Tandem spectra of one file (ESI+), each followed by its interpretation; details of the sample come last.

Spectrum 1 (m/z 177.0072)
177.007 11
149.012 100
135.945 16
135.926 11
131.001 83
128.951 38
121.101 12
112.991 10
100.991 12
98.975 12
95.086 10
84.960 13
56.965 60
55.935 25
Reads as inorganic or metal-containing ion. Elutes at 154 s.

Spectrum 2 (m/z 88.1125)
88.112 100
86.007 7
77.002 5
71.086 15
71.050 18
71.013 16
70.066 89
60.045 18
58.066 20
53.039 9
Best ion formula, uncertain: C5H14N+. Elutes at 157 s.

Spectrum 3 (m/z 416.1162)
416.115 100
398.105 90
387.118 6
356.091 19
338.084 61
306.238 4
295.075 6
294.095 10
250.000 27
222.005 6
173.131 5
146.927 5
Likely formula C15H23NO11 ([M+Na]+, ion C15H23NNaO11+). This scan alone may not settle the call. Elutes at 159 s.
Peak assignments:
- 294.095: C12H17NNaO6+ (C3H6O5 lost)
- 338.084: C13H17NNaO8+ (C2H6O3 lost)
- 398.105: C15H21NNaO10+ (H2O lost)
- 416.115: C15H23NNaO11+ (precursor)
Ranked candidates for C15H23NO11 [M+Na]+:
- CC(=O)NC1C(O)CC(O)(C(=O)O)OC1C(O)C(COC(C)=O)OC(C)=O, p=15%
- CC(=O)NC1C(O)CC(O)(C(=O)O)OC1C(OC(C)=O)C(O)COC(C)=O, p=9%
- something else, p=76%

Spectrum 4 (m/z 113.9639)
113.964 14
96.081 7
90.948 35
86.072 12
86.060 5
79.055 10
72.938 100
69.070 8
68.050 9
Probably not a sample metabolite as such: iron adduct ion, FeC2H4NO+. Elutes at 163 s.

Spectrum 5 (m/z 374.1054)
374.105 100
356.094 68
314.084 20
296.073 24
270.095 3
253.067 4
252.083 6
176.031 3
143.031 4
Likely formula C13H21NO10 ([M+Na]+, ion C13H21NNaO10+). Elutes at 164 s.

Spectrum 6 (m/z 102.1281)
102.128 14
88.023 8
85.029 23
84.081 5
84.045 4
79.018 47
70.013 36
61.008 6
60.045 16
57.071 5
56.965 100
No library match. Formula: undetermined. Elutes at 167 s.

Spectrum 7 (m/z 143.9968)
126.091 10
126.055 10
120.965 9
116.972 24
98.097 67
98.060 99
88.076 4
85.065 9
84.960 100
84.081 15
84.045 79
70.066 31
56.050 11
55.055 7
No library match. Formula: undetermined. Elutes at 170 s.

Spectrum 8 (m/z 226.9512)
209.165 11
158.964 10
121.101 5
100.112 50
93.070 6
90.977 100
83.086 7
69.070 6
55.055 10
Probably not a sample metabolite as such: salt cluster ion, C3H3O6Na4+. Elutes at 170 s.

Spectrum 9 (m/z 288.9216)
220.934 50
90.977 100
Reads as inorganic or metal-containing ion. Elutes at 173 s.

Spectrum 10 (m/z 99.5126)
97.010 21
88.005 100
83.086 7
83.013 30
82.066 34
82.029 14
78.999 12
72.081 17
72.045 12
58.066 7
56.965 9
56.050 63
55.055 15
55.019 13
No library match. Formula: undetermined. Elutes at 178 s.

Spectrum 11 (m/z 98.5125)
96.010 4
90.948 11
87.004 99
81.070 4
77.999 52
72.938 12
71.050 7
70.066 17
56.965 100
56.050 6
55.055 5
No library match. Formula: undetermined. Elutes at 180 s.

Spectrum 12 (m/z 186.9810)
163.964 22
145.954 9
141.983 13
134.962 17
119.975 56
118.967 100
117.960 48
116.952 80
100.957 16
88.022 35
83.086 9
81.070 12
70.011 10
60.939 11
Reads as inorganic or metal-containing ion. Elutes at 180 s.

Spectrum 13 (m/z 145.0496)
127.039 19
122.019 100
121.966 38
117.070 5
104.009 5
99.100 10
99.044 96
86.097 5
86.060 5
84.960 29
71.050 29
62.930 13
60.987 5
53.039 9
Ion formula C6H9O4+; adduct and structure open. Some main peaks are unassigned, so the spectrum may be mixed. Elutes at 180 s.

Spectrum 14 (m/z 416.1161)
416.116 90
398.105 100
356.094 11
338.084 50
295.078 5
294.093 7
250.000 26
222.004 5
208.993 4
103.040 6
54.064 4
Likely formula C15H23NO11 ([M+Na]+, ion C15H23NNaO11+). Elutes at 181 s.

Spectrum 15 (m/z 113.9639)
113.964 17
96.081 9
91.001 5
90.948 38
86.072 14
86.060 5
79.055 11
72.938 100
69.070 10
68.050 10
Probably not a sample metabolite as such: iron adduct ion, FeC2H4NO+. Elutes at 186 s.

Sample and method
MS platform: Q Exactive Plus
This injection: method: C8 reverse phase, positive mode ddMS2, Q Exactive Plus; run type: blank
Dataset: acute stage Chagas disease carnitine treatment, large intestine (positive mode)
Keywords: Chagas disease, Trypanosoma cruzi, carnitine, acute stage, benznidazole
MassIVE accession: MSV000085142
